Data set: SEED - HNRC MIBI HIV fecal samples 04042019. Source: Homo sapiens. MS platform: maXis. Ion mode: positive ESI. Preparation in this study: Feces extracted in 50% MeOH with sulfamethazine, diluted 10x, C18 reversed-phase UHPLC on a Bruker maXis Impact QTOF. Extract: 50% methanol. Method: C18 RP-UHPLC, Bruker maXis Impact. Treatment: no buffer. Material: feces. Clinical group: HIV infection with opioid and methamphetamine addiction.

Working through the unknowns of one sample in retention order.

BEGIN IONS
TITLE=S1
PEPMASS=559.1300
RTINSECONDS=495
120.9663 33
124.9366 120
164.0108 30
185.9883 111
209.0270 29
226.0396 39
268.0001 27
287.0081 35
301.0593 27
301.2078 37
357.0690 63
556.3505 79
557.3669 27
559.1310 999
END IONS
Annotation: Reads as siloxane background ion. This scan alone may not settle the call. Confidence 0.93.

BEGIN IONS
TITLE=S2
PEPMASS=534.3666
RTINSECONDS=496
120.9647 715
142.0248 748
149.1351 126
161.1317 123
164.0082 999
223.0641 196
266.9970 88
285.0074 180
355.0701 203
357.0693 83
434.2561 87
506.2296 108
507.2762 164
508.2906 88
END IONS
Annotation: C29H54NNaO4P+; most likely C29H54NO4P as [M+Na]+. No structure assigned. Confidence 0.82.
Structure candidates for C29H54NO4P [M+Na]+, most likely first: 0.21 CC(C)CCCC(C)C1CCC2C3CCC4CC(OP(=O)(O)OCCN)CCC4(C)C3CCC12C (in silico); 0.79 something else

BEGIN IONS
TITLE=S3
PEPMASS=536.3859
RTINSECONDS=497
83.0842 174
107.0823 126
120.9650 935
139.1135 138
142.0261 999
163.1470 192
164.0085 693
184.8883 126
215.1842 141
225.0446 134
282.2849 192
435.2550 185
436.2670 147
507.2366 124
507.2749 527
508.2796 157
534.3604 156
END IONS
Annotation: Fragments with one fitting formula: 163.1470 C12H19+, 83.0842 C6H11+.

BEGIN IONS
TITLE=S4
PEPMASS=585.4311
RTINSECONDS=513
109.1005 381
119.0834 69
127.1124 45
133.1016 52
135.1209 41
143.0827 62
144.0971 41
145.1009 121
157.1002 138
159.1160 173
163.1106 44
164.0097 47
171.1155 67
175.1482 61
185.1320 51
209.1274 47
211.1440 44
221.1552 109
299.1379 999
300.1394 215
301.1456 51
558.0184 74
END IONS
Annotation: Ion formula C40H57O3+; adduct and structure open. This scan alone may not settle the call. Much of the strong signal is not assigned to this ion.

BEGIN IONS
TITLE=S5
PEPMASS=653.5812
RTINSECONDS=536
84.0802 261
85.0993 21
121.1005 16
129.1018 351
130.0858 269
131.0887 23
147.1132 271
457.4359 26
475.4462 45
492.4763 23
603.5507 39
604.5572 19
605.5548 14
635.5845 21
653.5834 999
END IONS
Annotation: Fragment formulas: 492.4763 C32H62NO2+, 457.4359 C27H57N2O3+, 147.1132 C6H15N2O2+, 130.0858 C6H12NO2+, 129.1018 C6H13N2O+, 84.0802 C5H10N+. C39H77N2O5+; most likely C39H76N2O5 as [M+H]+. No structure assigned. Confidence 0.72.
Structure candidates for C39H76N2O5 [M+H]+, most likely first: 0.10 COC(=O)CCCCCCCCCCCCCCCCCCCCCCCCCCCCCCC(=O)NC(CCCCN)C(=O)O (in silico); 0.90 something else

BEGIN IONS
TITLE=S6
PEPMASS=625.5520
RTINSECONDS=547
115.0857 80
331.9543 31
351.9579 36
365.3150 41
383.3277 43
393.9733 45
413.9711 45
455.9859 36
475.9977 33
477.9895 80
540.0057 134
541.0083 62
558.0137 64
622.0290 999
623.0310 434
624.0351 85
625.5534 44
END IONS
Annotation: Ion formula C37H73N2O5+; adduct and structure open. Much of the strong signal is not assigned to this ion.

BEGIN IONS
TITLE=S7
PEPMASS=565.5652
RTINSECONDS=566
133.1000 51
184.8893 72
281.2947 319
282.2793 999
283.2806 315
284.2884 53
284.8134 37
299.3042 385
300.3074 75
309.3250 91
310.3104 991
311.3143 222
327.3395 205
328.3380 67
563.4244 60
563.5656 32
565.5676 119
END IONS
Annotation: Fragments: 310.3104 C20H40NO+, 299.3042 C18H39N2O+, 282.2793 C18H36NO+. [M+H]+ of C36H72N2O2; probably N-[2-(hexadecanoylamino)ethyl]octadecanamide, CCCCCCCCCCCCCCCCCC(=O)NCCNC(=O)CCCCCCCCCCCCCCC or a near isomer. Class: Fatty Acyls. Confidence 0.73.
Structure candidates for C36H72N2O2 [M+H]+, most likely first: 0.73 N-[2-(hexadecanoylamino)ethyl]octadecanamide, CCCCCCCCCCCCCCCCCC(=O)NCCNC(=O)CCCCCCCCCCCCCCC; 0.27 something else

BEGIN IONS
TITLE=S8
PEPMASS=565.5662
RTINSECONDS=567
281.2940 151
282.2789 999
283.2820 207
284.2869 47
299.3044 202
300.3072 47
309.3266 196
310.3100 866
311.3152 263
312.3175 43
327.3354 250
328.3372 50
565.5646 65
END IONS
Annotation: Fragments: 327.3354 C20H43N2O+, 310.3100 C20H40NO+, 309.3266 C20H41N2+, 299.3044 C18H39N2O+, 282.2789 C18H36NO+, 281.2940 C18H37N2+. [M+H]+ of C36H72N2O2; probably N-[2-(hexadecanoylamino)ethyl]octadecanamide, CCCCCCCCCCCCCCCCCC(=O)NCCNC(=O)CCCCCCCCCCCCCCC or a near isomer. Class: Fatty Acyls. Confidence 0.73.
Structure candidates for C36H72N2O2 [M+H]+, most likely first: 0.73 N-[2-(hexadecanoylamino)ethyl]octadecanamide, CCCCCCCCCCCCCCCCCC(=O)NCCNC(=O)CCCCCCCCCCCCCCC; 0.27 something else

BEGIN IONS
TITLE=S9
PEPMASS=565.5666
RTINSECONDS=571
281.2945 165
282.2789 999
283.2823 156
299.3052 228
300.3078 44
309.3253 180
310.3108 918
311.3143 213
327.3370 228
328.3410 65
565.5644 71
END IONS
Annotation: Fragment formulas: 310.3108 C20H40NO+, 282.2789 C18H36NO+. [M+H]+ of C36H72N2O2; probably N-[2-(hexadecanoylamino)ethyl]octadecanamide, CCCCCCCCCCCCCCCCCC(=O)NCCNC(=O)CCCCCCCCCCCCCCC or a near isomer. Class: Fatty Acyls. Confidence 0.73.
Structure candidates for C36H72N2O2 [M+H]+, most likely first: 0.73 N-[2-(hexadecanoylamino)ethyl]octadecanamide, CCCCCCCCCCCCCCCCCC(=O)NCCNC(=O)CCCCCCCCCCCCCCC; 0.27 something else

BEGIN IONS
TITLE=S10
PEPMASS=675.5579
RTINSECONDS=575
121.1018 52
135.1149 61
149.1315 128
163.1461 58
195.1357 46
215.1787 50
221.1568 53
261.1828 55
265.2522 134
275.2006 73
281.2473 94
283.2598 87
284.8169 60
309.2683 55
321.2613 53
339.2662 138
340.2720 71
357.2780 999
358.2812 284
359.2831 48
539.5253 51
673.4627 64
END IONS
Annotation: Main product ions: 357.2780 C24H37O2+, 339.2662 C24H35O+, 265.2522 C18H33O+, 149.1315 C11H17+. C42H75O6+; most likely C42H74O6 as [M+H]+. No structure assigned. Class: Steroids and steroid derivatives. Confidence 0.85.
Structure candidates for C42H74O6 [M+H]+, most likely first: 0.08 CCCCCCC(O)CCCCCCCCCCC(=O)OC1CCC2(C)C(CCC3C2CC(O)C2(C)C(C(C)CCC(=O)O)CCC32)C1 (in silico); 0.06 CCCCCCC(O)CCCCCCCCCCC(=O)OC1CCC2(C)C(C1)CC(O)C1C2CCC2(C)C(C(C)CCC(=O)O)CCC12 (in silico); 0.86 something else

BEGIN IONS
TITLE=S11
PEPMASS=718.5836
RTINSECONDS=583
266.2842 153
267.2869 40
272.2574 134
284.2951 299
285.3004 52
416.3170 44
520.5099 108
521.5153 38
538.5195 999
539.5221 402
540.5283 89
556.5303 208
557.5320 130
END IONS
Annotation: Mass differences fit C6H10O5 to 556.5303, C6H12O6 to 538.5195. Assigned ions: 556.5303 C34H70NO4+, 538.5195 C34H68NO3+, 284.2951 C18H38NO+, 266.2842 C18H36N+. Likely the lipid HexCer 34:0;O3 (C40H79NO9, [M+H]+). Confidence 0.79.

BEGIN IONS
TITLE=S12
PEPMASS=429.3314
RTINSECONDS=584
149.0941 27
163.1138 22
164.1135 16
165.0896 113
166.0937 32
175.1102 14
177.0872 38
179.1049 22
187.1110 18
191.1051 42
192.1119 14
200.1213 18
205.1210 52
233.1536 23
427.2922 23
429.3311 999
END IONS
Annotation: Candidate ion formulas, none certain: C23H45N2O5+, score 0.54. If right, neutral C23H44N2O5, [M+H]+. Under C23H45N2O5+: main product ions: 205.1210 C13H17O2+, 165.0896 C10H13O2+.

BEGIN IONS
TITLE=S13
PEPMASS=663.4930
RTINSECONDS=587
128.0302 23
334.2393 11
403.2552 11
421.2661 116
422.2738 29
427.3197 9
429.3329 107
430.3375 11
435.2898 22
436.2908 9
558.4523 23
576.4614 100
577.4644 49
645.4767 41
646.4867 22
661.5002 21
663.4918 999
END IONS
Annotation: Mass differences fit H2O to 645.4767. Peaks explained: 645.4767 C36H66N2NaO6+, 558.4523 C35H60NO4+, 421.2661 C21H38N2NaO5+, 128.0302 C3H7NNaO3+. Tentatively Topostin D (D640), CCCCCCCCCCCCCC(CC(=O)NCC(=O)NC(CO)C(=O)O)OC(=O)CCCCCCCCCCCC(C)C or a related isomer (C36H68N2O7, [M+Na]+). Confidence 0.52.
Structure candidates for C36H68N2O7 [M+Na]+, most likely first: 0.30 CC(C)CCCCCCCCCCCC(=O)OC(CCCCCCCCCCC(C)C)CC(=O)NCC(=O)NC(CO)C(=O)O; 0.11 Topostin D (D640), CCCCCCCCCCCCCC(CC(=O)NCC(=O)NC(CO)C(=O)O)OC(=O)CCCCCCCCCCCC(C)C; 0.04 NAGlySer 15:0/16:0, CCCCCCCCCCCCCCC(=O)OC(CCCCCCCC)CCCCCCC(=O)NCC(=O)NC(CO)C(=O)O; 0.03 CC(C)CCCCCCCCCCCC(CC(=O)NCC(=O)NC(CO)C(=O)O)OC(=O)CCCCCCCCCCC(C)C (in silico); 0.52 something else

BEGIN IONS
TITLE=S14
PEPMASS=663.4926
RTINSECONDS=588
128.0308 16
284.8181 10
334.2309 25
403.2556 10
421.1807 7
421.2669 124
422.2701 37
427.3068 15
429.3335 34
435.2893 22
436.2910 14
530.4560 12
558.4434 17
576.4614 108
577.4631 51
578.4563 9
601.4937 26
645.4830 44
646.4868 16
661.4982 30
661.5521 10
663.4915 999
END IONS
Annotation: Mass differences fit H2O to 645.4830. Assigned ions: 645.4830 C36H66N2NaO6+, 421.2669 C21H38N2NaO5+. Tentatively Topostin D (D640), CCCCCCCCCCCCCC(CC(=O)NCC(=O)NC(CO)C(=O)O)OC(=O)CCCCCCCCCCCC(C)C or a related isomer (C36H68N2O7, [M+Na]+). Class: Carboxylic acids and derivatives. Confidence 0.52.
Structure candidates for C36H68N2O7 [M+Na]+, most likely first: 0.30 CC(C)CCCCCCCCCCCC(=O)OC(CCCCCCCCCCC(C)C)CC(=O)NCC(=O)NC(CO)C(=O)O; 0.11 Topostin D (D640), CCCCCCCCCCCCCC(CC(=O)NCC(=O)NC(CO)C(=O)O)OC(=O)CCCCCCCCCCCC(C)C; 0.04 NAGlySer 15:0/16:0, CCCCCCCCCCCCCCC(=O)OC(CCCCCCCC)CCCCCCC(=O)NCC(=O)NC(CO)C(=O)O; 0.03 CC(C)CCCCCCCCCCCC(CC(=O)NCC(=O)NC(CO)C(=O)O)OC(=O)CCCCCCCCCCC(C)C (in silico); 0.52 something else

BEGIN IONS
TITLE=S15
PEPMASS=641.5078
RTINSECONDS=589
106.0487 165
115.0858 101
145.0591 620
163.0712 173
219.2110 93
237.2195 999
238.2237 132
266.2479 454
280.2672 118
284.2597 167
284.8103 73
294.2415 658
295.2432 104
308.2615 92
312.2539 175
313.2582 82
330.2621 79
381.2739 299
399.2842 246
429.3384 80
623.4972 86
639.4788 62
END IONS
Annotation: C36H69N2O7+; most likely C36H68N2O7 as [M+H]+. No structure assigned. Class: Carboxylic acids and derivatives. Confidence 0.98.
Structure candidates for C36H68N2O7 [M+H]+, most likely first: 0.21 Topostin D (D640), CCCCCCCCCCCCCC(CC(=O)NCC(=O)NC(CO)C(=O)O)OC(=O)CCCCCCCCCCCC(C)C; 0.20 CC(C)CCCCCCCCCCCC(=O)OC(CCCCCCCCCCC(C)C)CC(=O)NCC(=O)NC(CO)C(=O)O; 0.13 NAGlySer 15:0/16:0, CCCCCCCCCCCCCCC(=O)OC(CCCCCCCC)CCCCCCC(=O)NCC(=O)NC(CO)C(=O)O; 0.46 something else

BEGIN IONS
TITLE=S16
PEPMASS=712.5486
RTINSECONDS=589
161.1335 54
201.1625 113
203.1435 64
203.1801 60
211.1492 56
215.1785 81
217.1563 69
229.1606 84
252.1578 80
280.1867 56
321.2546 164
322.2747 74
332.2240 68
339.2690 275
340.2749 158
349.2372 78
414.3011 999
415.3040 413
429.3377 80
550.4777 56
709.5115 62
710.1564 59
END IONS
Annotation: Assigned ions: 414.3011 C26H40NO3+, 339.2690 C24H35O+. Tentatively CCCCCC=CCC=CCCCCCCCC(=O)OC1CCC2(C)C(CCC3C2CC(O)C2(C)C(C(C)CCC(=O)NCC(=O)O)CCC32)C1 or a related isomer (C44H73NO6, [M+H]+). Class: Steroids and steroid derivatives. Confidence 0.56.
Structure candidates for C44H73NO6 [M+H]+, most likely first: 0.56 CCCCCC=CCC=CCCCCCCCC(=O)OC1CCC2(C)C(CCC3C2CC(O)C2(C)C(C(C)CCC(=O)NCC(=O)O)CCC32)C1; 0.44 something else

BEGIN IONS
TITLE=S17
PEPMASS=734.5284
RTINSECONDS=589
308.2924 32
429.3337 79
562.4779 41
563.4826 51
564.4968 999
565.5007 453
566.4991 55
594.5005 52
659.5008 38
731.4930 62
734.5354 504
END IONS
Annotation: C44H73NNaO6+; most likely C44H73NO6 as [M+Na]+. No structure assigned. This scan alone may not settle the call. Confidence 0.81.
Structure candidates for C44H73NO6 [M+Na]+, most likely first: 0.39 CCCCCC=CCC=CCCCCCCCC(=O)OC1CCC2(C)C(CCC3C2CC(O)C2(C)C(C(C)CCC(=O)NCC(=O)O)CCC32)C1; 0.05 CCCCCC=CCC=CCCCCCCCC(=O)OC1CCC2(C)C(C1)CC(O)C1C2CCC2(C)C(C(C)CCC(=O)NCC(=O)O)CCC12 (in silico); 0.56 something else

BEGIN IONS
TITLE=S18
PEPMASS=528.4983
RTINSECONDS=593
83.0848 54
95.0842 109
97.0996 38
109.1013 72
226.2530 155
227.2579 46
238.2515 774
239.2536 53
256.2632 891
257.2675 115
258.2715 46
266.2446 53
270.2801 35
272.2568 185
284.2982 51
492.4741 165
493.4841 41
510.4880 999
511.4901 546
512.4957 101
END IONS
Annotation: Mass differences fit H2O to 510.4880, 2 H2O to 492.4741. Fragment formulas: 510.4880 C32H64NO3+, 256.2632 C16H34NO+, 238.2515 C16H32N+. Tentatively the lipid Cer 32:0;O3 (C32H65NO4, [M+H]+). Confidence 0.54.

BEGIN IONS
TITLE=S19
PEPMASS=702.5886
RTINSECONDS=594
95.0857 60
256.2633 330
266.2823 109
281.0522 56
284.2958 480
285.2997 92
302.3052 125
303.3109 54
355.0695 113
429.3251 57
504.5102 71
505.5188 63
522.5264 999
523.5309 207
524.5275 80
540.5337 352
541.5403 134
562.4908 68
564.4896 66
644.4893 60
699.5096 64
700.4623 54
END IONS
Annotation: Mass differences fit C6H10O5 to 540.5337, C6H12O6 to 522.5264. Fragment formulas: 540.5337 C34H70NO3+, 302.3052 C18H40NO2+, 256.2633 C16H34NO+. Tentatively the lipid HexCer 34:0;O2 (C40H79NO8, [M+H]+).

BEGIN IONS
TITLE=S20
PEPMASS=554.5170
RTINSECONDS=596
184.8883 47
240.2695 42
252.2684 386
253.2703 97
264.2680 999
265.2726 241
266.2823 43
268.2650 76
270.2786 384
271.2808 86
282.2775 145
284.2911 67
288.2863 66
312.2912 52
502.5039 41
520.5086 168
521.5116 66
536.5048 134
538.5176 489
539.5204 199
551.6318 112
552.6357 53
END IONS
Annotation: Mass differences fit H2O to 536.5048. Peaks explained: 264.2680 C18H34N+, 252.2684 C17H34N+. Tentative composition C34H68NO4+. Class: Sphingolipids. Confidence 0.56.

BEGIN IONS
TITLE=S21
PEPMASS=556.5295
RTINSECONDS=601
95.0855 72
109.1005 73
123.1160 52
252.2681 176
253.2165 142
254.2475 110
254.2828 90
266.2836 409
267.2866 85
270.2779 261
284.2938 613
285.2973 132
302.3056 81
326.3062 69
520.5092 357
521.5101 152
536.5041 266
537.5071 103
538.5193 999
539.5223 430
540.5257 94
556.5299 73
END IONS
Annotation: Mass differences fit H2O to 538.5193, 2 H2O to 520.5092. Peaks explained: 538.5193 C34H68NO3+, 520.5092 C34H66NO2+, 284.2938 C18H38NO+, 270.2779 C17H36NO+, 266.2836 C18H36N+, 252.2681 C17H34N+. Likely the lipid Cer 34:0;O3 (C34H69NO4, [M+H]+). Confidence 0.84.

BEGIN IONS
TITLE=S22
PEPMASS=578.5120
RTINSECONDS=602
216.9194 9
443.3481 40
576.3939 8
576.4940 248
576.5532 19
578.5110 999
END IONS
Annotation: Ion formula C34H69NNaO4+; adduct and structure open. This ion alone may not settle the call.
